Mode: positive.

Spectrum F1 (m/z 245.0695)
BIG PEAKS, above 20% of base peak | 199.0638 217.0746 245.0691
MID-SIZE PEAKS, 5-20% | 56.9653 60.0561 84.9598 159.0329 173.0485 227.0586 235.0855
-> Likely metal adduct ion. (p = 0.85). tR 50 s.

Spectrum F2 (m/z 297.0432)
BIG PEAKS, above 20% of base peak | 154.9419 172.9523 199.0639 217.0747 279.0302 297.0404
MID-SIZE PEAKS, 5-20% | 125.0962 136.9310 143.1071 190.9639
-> No annotation. tR 51 s.

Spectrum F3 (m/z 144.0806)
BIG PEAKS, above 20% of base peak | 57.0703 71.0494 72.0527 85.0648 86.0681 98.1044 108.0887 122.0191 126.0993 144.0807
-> Ion formula probably C10H10N+. This scan alone may not settle the call. Much of the strong signal is not assigned to this ion. tR 51 s.

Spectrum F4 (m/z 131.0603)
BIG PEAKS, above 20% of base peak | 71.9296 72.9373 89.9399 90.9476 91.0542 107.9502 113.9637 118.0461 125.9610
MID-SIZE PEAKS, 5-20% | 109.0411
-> Ion formula C8H7N2+; adduct and structure open. This scan alone may not settle the call. Much of the strong signal is not assigned to this ion. tR 54 s.

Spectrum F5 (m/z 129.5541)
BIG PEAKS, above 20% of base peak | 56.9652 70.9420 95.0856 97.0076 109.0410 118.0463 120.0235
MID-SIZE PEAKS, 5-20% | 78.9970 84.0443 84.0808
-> Unknown. tR 54 s.

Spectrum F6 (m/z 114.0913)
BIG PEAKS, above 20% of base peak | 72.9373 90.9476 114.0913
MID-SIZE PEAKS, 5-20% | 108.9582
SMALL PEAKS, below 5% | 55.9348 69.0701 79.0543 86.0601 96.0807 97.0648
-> Ion formula probably C6H12NO+. tR 55 s.

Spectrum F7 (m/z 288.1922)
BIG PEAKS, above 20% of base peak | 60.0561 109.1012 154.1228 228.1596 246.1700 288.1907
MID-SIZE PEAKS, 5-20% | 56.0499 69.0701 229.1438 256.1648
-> Ion formula probably C13H26N3O4+. (p = 0.70). tR 58 s.
Fragment ions: m/z 288.1907 C13H26N3O4+ (precursor); m/z 256.1648 C12H22N3O3+ loss of CH4O; m/z 246.1700 C12H24NO4+ loss of CH2N2; m/z 229.1438 C12H21O4+ loss of CH5N3; m/z 228.1596 C12H22NO3+ loss of CH4N2O; m/z 154.1228 C9H16NO+; m/z 109.1012 C8H13+; m/z 69.0701 C5H9+; m/z 56.0499 C3H6N+

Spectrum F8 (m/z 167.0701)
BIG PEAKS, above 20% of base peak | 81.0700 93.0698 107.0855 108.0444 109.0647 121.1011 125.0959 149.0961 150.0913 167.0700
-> Losses from the precursor: C2H2O3 to 93.0698, C3H2O3 to 81.0700. Fragments with one fitting formula: 109.0647 C7H9O+, 108.0444 C6H6NO+, 107.0855 C8H11+, 93.0698 C7H9+, 81.0700 C6H9+. tR 58 s.

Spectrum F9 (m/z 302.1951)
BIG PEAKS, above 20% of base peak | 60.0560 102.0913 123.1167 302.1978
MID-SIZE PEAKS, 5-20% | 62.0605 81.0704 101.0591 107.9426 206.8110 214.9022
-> C15H28NO5+; most likely C15H27NO5 as [M+H]+. No structure assigned. (p = 0.82). tR 59 s.
Fragment ions: m/z 302.1978 C15H28NO5+ (precursor); m/z 123.1167 C9H15+; m/z 102.0913 C5H12NO+; m/z 101.0591 C5H9O2+; m/z 81.0704 C6H9+
Candidates for C15H27NO5 [M+H]+, with the chance of each: CC1(C)CC(OC(=O)CCC(=O)O)CC(C)(C)N1CCO, p=56%; other, p=44%

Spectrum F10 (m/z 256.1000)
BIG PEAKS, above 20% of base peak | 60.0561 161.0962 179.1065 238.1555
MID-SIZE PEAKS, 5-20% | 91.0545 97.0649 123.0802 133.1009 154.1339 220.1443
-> Fragments with one fitting formula: 133.1009 C10H13+, 123.0802 C8H11O+, 97.0649 C6H9O+, 91.0545 C7H7+. Often a marker: 91.0545 (benzyl or tropylium); isomers are possible. tR 59 s.

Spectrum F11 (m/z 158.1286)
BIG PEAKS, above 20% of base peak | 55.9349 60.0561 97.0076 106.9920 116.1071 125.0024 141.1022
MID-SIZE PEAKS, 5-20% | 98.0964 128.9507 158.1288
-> Ion formula probably C7H16N3O+. Much of the strong signal is not assigned to this ion. tR 60 s.

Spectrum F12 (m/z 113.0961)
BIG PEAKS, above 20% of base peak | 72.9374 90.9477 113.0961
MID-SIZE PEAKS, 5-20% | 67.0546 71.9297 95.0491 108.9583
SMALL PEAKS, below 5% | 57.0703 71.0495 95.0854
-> Ion formula probably C7H13O+. Much of the strong signal is not assigned to this ion. tR 61 s.

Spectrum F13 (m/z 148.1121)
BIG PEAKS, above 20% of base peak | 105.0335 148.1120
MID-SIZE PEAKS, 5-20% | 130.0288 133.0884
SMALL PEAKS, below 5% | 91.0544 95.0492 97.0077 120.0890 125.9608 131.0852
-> Ion formula probably C10H14N+. May be an in-source fragment. Much of the strong signal is not assigned to this ion. tR 61 s.

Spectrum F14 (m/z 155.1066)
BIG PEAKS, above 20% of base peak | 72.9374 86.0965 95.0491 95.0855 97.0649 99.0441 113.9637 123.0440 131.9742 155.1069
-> Losses from the precursor: C4H8 to 99.0441, C2H4O2 to 95.0855. Fragments with one fitting formula: 99.0441 C5H7O2+, 97.0649 C6H9O+, 95.0855 C7H11+, 95.0491 C6H7O+, 86.0965 C5H12N+. Often a marker: 86.0965 (leucine or isoleucine immonium); isomers are possible. tR 62 s.

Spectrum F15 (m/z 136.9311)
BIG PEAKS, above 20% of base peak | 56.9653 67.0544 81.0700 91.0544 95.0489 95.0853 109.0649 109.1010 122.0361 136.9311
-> Losses from the precursor: HPO3 to 56.9653. tR 62 s.

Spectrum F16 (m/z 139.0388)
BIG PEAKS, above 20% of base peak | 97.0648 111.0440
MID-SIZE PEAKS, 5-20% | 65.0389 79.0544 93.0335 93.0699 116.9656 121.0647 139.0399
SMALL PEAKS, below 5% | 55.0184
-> C7H7O3+; most likely C7H6O3 as [M+H]+. No structure assigned. (p = 0.85). tR 64 s.
Fragment ions: m/z 139.0399 C7H7O3+ (precursor); m/z 111.0440 C6H7O2+ loss of CO; m/z 93.0335 C6H5O+ loss of CH2O2; m/z 65.0389 C5H5+ loss of C2H2O3; m/z 55.0184 C3H3O+ loss of C4H4O2
Candidates for C7H6O3 [M+H]+, with the chance of each: 3,4-Dihydroxybenzaldehyde, O=Cc1ccc(O)c(O)c1, p=38%; 2,5-Dihydroxybenzaldehyde, O=Cc1cc(O)ccc1O, p=11%; 2,3-Dihydroxybenzaldehyde, O=Cc1cccc(O)c1O, p=10%; 3,5-Dihydroxybenzaldehyde, O=Cc1cc(O)cc(O)c1, p=4%; other, p=37%

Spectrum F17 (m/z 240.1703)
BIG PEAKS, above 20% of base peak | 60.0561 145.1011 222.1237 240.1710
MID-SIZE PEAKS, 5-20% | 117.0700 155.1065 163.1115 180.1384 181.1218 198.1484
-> Ion formula probably C12H22N3O2+. (p = 0.70). tR 65 s.
Fragment ions: m/z 240.1710 C12H22N3O2+ (precursor); m/z 198.1484 C11H20NO2+ loss of CH2N2; m/z 181.1218 C11H17O2+ loss of CH5N3; m/z 180.1384 C11H18NO+ loss of CH4N2O; m/z 163.1115 C11H15O+ loss of CH7N3O; m/z 155.1065 C9H15O2+ loss of C3H7N3; m/z 145.1011 C11H13+ loss of CH9N3O2; m/z 117.0700 C9H9+

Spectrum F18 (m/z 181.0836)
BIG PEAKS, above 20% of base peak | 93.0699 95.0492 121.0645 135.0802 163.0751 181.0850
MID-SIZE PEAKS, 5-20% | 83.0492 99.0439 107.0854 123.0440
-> Fragments with one fitting formula: 123.0440 C7H7O2+, 99.0439 C5H7O2+, 83.0492 C5H7O+. tR 66 s.

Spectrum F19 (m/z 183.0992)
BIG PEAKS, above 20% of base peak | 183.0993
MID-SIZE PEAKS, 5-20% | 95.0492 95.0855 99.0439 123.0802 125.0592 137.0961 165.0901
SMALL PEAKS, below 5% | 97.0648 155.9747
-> Ion formula probably C8H16NaO3+. This ion alone may not settle the call. (p = 0.54). tR 67 s.
Fragment ions: m/z 183.0993 C8H16NaO3+ (precursor); m/z 123.0802 C8H11O+ loss of H5NaO2; m/z 99.0439 C5H7O2+ loss of C3H9NaO; m/z 97.0648 C6H9O+ loss of C2H7NaO2; m/z 95.0855 C7H11+ loss of CH5NaO3; m/z 95.0492 C6H7O+ loss of C2H9NaO2

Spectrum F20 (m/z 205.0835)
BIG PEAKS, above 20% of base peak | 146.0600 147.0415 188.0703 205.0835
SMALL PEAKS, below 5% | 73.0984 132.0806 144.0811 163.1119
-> Ion formula probably C10H14NaO3+. This scan alone may not settle the call. (p = 0.79). tR 67 s.
Fragment ions: m/z 205.0835 C10H14NaO3+ (precursor); m/z 147.0415 C7H8NaO2+ loss of C3H6O

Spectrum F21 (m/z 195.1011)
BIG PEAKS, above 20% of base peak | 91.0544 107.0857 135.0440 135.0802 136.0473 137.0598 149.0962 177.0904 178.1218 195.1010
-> C11H15O3+; most likely C11H14O3 as [M+H]+. No structure assigned. (p = 0.83). tR 68 s.
Fragment ions: m/z 195.1010 C11H15O3+ (precursor); m/z 177.0904 C11H13O2+ loss of H2O; m/z 149.0962 C10H13O+ loss of CH2O2; m/z 137.0598 C8H9O2+ loss of C3H6O; m/z 135.0802 C9H11O+ loss of C2H4O2; m/z 135.0440 C8H7O2+ loss of C3H8O; m/z 107.0857 C8H11+ loss of C3H4O3; m/z 91.0544 C7H7+
Candidates for C11H14O3 [M+H]+, with the chance of each: Galiellalactone, CC1C=C2C(=O)OC3CCC(C1)C23O, p=18%; Dehydrololiolide, (R)-, CC1(C)CC(=O)CC2(C)OC(=O)C=C12, p=6%; 4a,5-dimethyl-4,5,6,7-tetrahydroisochromene-1,3-dione, CC1CCC=C2C(=O)OC(=O)CC21C, p=4%; 8-methyl-2-oxatricyclo[6.3.0.01,5]undecane-3,9-dione, CC12CCC3CC(=O)OC31CCC2=O, p=3%; other, p=69%

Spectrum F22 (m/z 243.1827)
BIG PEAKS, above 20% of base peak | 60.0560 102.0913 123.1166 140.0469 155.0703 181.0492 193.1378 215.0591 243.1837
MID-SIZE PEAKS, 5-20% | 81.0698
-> Fragments with one fitting formula: 123.1166 C9H15+, 102.0913 C5H12NO+, 81.0698 C6H9+. tR 69 s.

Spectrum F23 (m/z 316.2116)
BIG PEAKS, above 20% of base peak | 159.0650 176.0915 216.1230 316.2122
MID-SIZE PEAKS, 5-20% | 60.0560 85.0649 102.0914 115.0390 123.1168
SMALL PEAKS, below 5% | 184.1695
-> [M+H]+ of C16H29NO5; best candidate, uncertain: COC(=O)CCC(=O)OCCN1C(C)(C)CC(O)CC1(C)C. (p = 0.65). tR 70 s.
Fragment ions: m/z 316.2122 C16H30NO5+ (precursor); m/z 216.1230 C10H18NO4+; m/z 184.1695 C11H22NO+; m/z 176.0915 C7H14NO4+; m/z 159.0650 C7H11O4+; m/z 123.1168 C9H15+; m/z 115.0390 C5H7O3+; m/z 102.0914 C5H12NO+; m/z 85.0649 C5H9O+
Candidates for C16H29NO5 [M+H]+, with the chance of each: COC(=O)CCC(=O)OCCN1C(C)(C)CC(O)CC1(C)C, p=65%; C=C(CC(=O)OC)OOCCN1C(C)(C)CC(O)CC1(C)C, p=6%; COC(=O)CCC(=O)OCCN1C(C)(C)CCC(O)C1(C)C, p=3%; other, p=26%

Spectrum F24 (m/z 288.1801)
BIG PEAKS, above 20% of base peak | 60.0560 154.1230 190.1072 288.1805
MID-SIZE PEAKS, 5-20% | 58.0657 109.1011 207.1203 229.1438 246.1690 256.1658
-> Ion formula probably C14H26NO5+. This scan alone may not settle the call. (p = 0.69). tR 73 s.
Fragment ions: m/z 288.1805 C14H26NO5+ (precursor); m/z 246.1690 C12H24NO4+ loss of C2H2O; m/z 229.1438 C12H21O4+ loss of C2H5NO; m/z 190.1072 C8H16NO4+ loss of C6H10O; m/z 154.1230 C9H16NO+; m/z 109.1011 C8H13+; m/z 58.0657 C3H8N+

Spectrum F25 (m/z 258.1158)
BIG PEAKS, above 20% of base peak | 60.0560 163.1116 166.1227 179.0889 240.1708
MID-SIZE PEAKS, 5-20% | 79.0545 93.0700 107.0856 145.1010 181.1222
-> Fragments with one fitting formula: 166.1227 C10H16NO+, 163.1116 C11H15O+, 107.0856 C8H11+, 93.0700 C7H9+, 79.0545 C6H7+. tR 73 s.

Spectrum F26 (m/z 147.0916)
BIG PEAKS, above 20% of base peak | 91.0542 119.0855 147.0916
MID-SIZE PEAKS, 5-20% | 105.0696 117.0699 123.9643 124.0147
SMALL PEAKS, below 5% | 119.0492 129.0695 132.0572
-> C9H11N2+; most likely C9H10N2 as [M+H]+. No structure assigned. tR 74 s.

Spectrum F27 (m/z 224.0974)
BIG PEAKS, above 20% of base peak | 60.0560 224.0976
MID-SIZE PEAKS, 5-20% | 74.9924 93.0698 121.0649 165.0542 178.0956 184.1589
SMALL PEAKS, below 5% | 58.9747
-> Not annotated. tR 76 s.

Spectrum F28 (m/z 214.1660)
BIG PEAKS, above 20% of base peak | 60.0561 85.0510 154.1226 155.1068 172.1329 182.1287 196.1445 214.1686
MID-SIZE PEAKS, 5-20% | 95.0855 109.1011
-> Ion formula probably C9H20N5O+. tR 77 s.

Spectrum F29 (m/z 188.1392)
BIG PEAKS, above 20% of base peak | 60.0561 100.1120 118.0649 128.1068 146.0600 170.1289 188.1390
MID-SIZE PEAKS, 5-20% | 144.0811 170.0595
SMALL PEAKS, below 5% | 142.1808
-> Ion formula C8H18N3O2+; adduct and structure open. This scan alone may not settle the call. (p = 0.96). tR 77 s.
Fragment ions: m/z 188.1390 C8H18N3O2+ (precursor); m/z 170.1289 C8H16N3O+ loss of H2O; m/z 128.1068 C7H14NO+ loss of CH4N2O; m/z 100.1120 C6H14N+ loss of C2H4N2O2

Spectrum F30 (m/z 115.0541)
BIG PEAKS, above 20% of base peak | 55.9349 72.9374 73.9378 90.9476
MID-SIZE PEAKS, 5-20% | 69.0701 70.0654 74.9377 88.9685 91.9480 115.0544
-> Likely inorganic or metal-containing ion. (p = 0.80). tR 79 s.

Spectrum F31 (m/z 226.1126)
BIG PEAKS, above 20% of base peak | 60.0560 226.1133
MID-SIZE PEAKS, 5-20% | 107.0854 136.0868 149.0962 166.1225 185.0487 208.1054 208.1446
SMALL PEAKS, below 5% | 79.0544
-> Fragments with one fitting formula: 166.1225 C10H16NO+, 149.0962 C10H13O+, 136.0868 C7H10N3+, 79.0544 C6H7+. tR 83 s.

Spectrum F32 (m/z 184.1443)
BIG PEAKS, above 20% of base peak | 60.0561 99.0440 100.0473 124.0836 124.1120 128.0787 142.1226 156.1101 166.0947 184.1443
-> Ion formula C9H18N3O+; adduct and structure open. This ion alone may not settle the call. tR 83 s.

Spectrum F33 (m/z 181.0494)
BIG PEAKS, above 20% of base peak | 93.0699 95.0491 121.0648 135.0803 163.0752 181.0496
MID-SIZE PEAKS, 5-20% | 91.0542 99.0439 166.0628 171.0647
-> [M+H-H2O]+ of C9H10O5; best candidate, uncertain: Syringic acid, COc1cc(C(=O)O)cc(OC)c1O. (p = 0.50). tR 84 s.
Fragment ions: m/z 181.0496 C9H9O4+ (precursor); m/z 99.0439 C5H7O2+ loss of C4H2O2; m/z 95.0491 C6H7O+ loss of C3H2O3; m/z 93.0699 C7H9+ loss of C2O4; m/z 91.0542 C7H7+ loss of C2H2O4
Candidates for C9H10O5 [M+H-H2O]+, with the chance of each: Syringic acid, COc1cc(C(=O)O)cc(OC)c1O, p=50%; 3-Hydroxy-4,5-dimethoxybenzoic acid, COc1cc(C(=O)O)cc(O)c1OC, p=4%; other, p=46%

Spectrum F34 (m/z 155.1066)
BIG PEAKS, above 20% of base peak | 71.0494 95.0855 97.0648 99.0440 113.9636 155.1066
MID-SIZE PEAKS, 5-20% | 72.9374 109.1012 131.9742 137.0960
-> C9H15O2+; most likely C9H14O2 as [M+H]+. No structure assigned. (p = 0.86). tR 85 s.
Fragment ions: m/z 155.1066 C9H15O2+ (precursor); m/z 137.0960 C9H13O+ loss of H2O; m/z 109.1012 C8H13+ loss of CH2O2; m/z 99.0440 C5H7O2+ loss of C4H8; m/z 97.0648 C6H9O+ loss of C3H6O; m/z 95.0855 C7H11+ loss of C2H4O2; m/z 71.0494 C4H7O+ loss of C5H8O

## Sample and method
Source given for the study: environmental samples
MS platform: Q Exactive
Study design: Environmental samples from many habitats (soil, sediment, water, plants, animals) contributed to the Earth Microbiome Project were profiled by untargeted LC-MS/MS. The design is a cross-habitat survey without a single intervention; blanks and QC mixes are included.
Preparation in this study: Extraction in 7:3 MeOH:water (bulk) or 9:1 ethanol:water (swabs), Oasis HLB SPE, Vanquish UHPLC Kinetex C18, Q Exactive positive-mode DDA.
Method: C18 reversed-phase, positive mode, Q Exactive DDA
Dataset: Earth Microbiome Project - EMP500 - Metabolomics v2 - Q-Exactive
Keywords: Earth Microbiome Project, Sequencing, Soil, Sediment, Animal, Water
